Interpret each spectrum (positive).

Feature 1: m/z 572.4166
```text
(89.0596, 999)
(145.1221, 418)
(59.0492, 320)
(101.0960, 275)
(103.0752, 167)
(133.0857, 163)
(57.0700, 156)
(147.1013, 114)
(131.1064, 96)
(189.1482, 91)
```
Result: Small ions: 89.0596 C4H9O2+, 59.0492 C3H7O+, 57.0700 C4H9+. Commonly read as 89.0596 (polyethylene glycol unit), though other structures fit. Tentative formulas, best first: C31H58NO8+ (100% of fragment height). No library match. Elutes at 19.6 min.

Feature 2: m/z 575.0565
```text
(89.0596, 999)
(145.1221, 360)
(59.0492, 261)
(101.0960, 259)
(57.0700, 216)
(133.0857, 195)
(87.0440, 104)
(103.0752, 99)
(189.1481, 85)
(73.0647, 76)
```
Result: Small ions: 89.0596 C4H9O2+, 87.0440 C4H7O2+, 59.0492 C3H7O+, 57.0700 C4H9+. Commonly read as 89.0596 (polyethylene glycol unit), though other structures fit. No formula scored well. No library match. Elutes at 19.6 min.

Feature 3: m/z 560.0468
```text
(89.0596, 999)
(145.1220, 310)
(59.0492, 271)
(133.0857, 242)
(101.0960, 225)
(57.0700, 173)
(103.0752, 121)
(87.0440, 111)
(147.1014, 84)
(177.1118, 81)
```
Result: Small ions: 147.1014 C7H15O3+, 89.0596 C4H9O2+, 87.0440 C4H7O2+, 59.0492 C3H7O+, 57.0700 C4H9+. Commonly read as 89.0596 (polyethylene glycol unit), though other structures fit. Tentative formulas, best first: C15H18N3O20+ (93% of fragment height). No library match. Elutes at 19.6 min.

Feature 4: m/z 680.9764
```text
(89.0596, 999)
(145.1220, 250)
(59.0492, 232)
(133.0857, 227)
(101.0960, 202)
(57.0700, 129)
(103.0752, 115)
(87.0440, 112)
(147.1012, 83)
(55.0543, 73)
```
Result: Small ions: 89.0596 C4H9O2+, 87.0440 C4H7O2+, 59.0492 C3H7O+, 57.0700 C4H9+, 55.0543 C4H7+. Commonly read as 89.0596 (polyethylene glycol unit), though other structures fit. No formula scored well. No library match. Elutes at 19.6 min.

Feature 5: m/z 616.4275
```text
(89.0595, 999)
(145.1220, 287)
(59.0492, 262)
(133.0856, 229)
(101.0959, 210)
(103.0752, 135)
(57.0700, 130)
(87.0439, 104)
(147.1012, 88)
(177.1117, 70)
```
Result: Small ions: 89.0595 C4H9O2+, 87.0439 C4H7O2+, 59.0492 C3H7O+, 57.0700 C4H9+. Commonly read as 89.0595 (polyethylene glycol unit), though other structures fit. No formula scored well. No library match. Elutes at 19.6 min.

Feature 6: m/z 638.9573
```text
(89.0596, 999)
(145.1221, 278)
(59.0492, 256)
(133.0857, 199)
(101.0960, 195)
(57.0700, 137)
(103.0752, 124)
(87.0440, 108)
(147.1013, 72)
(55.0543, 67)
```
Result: Small ions: 89.0596 C4H9O2+, 87.0440 C4H7O2+, 59.0492 C3H7O+, 57.0700 C4H9+, 55.0543 C4H7+. Commonly read as 89.0596 (polyethylene glycol unit), though other structures fit. No formula scored well. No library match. Elutes at 19.6 min.

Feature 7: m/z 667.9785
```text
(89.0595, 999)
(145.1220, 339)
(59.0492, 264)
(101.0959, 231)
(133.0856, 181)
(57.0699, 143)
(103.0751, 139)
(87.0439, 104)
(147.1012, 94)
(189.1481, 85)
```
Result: Small ions: 89.0595 C4H9O2+, 87.0439 C4H7O2+, 59.0492 C3H7O+, 57.0699 C4H9+. Commonly read as 89.0595 (polyethylene glycol unit), though other structures fit. No formula scored well. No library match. Elutes at 19.6 min.

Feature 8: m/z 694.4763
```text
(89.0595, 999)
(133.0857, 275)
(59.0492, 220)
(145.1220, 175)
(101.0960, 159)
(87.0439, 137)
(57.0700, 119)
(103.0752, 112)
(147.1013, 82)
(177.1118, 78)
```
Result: Small ions: 89.0595 C4H9O2+, 87.0439 C4H7O2+, 59.0492 C3H7O+, 57.0700 C4H9+. Commonly read as 89.0595 (polyethylene glycol unit), though other structures fit. No formula scored well. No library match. Elutes at 19.6 min.

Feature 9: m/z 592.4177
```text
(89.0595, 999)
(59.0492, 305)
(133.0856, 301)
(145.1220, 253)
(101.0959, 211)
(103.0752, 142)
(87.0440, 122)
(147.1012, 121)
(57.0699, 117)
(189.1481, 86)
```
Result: Small ions: 89.0595 C4H9O2+, 87.0440 C4H7O2+, 59.0492 C3H7O+, 57.0699 C4H9+. Commonly read as 89.0595 (polyethylene glycol unit), though other structures fit. Tentative formulas, best first: C34H58NO7+ (100% of fragment height). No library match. Elutes at 19.6 min.

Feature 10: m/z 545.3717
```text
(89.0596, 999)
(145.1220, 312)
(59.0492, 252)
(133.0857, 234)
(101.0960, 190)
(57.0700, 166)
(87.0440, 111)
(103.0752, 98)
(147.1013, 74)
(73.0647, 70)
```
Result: Small ions: 89.0596 C4H9O2+, 87.0440 C4H7O2+, 59.0492 C3H7O+, 57.0700 C4H9+. Commonly read as 89.0596 (polyethylene glycol unit), though other structures fit. No formula scored well. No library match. Elutes at 19.7 min.

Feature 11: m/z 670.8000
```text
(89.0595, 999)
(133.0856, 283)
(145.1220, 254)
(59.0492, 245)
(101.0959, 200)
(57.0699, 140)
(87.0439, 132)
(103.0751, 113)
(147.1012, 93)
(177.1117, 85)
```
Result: Small ions: 89.0595 C4H9O2+, 87.0439 C4H7O2+, 59.0492 C3H7O+, 57.0699 C4H9+. Commonly read as 89.0595 (polyethylene glycol unit), though other structures fit. No formula scored well. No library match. Elutes at 19.7 min.

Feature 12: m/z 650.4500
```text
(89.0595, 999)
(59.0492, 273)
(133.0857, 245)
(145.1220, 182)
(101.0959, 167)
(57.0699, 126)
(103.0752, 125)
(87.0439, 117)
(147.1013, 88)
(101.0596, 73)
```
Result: Small ions: 89.0595 C4H9O2+, 87.0439 C4H7O2+, 59.0492 C3H7O+, 57.0699 C4H9+. Commonly read as 89.0595 (polyethylene glycol unit), though other structures fit. No formula scored well. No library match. Elutes at 19.7 min.

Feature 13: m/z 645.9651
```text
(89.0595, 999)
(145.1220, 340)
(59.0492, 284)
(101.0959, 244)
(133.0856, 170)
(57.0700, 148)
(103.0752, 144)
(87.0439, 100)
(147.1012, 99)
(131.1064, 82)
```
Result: Small ions: 89.0595 C4H9O2+, 87.0439 C4H7O2+, 59.0492 C3H7O+, 57.0700 C4H9+. Commonly read as 89.0595 (polyethylene glycol unit), though other structures fit. No formula scored well. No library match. Elutes at 19.7 min.

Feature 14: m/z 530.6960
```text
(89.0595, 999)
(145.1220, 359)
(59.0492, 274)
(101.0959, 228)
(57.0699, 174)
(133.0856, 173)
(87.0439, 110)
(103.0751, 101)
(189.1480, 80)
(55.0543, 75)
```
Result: Small ions: 89.0595 C4H9O2+, 87.0439 C4H7O2+, 59.0492 C3H7O+, 57.0699 C4H9+, 55.0543 C4H7+. Commonly read as 89.0595 (polyethylene glycol unit), though other structures fit. No formula scored well. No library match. Elutes at 19.7 min.

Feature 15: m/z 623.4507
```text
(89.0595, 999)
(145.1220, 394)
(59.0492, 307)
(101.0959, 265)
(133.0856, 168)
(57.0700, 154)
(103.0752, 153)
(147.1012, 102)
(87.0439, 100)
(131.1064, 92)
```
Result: Tentative formulas, best first: C36H63O8+ (100% of fragment height). Top candidate: [M+H]+ of C36H62O8. If C36H63O8+: main product ions: 147.1012 C7H15O3+, 145.1220 C8H17O2+, 131.1064 C7H15O2+, 103.0752 C5H11O2+, 101.0959 C6H13O+, 87.0439 C4H7O2+, 59.0492 C3H7O+, 57.0700 C4H9+. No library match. Elutes at 19.7 min.

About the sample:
MS platform: Q Exactive HF
Preparation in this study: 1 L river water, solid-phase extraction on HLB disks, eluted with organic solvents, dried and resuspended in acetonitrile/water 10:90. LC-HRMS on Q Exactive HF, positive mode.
Material: river surface water
Method: LC-HRMS Q Exactive HF, positive mode
Setting: river, Luxembourg monitoring
Extract: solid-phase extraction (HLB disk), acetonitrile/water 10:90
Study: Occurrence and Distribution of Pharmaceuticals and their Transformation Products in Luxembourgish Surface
